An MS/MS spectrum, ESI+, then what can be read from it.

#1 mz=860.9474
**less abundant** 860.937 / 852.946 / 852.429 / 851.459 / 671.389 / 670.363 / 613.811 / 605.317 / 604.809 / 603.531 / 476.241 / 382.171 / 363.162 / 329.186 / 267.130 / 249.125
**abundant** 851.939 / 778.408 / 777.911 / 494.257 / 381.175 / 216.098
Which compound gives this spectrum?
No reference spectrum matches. Formula: undetermined. tR 310 s.

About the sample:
Sample origin: Homo sapiens
Instrument: maXis
Extract: ethyl acetate and methanol
Method: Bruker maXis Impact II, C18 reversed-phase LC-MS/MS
Clinical group: cystic fibrosis
Material: sputum
Title: Longitudinal CF Sputum Samples
MassIVE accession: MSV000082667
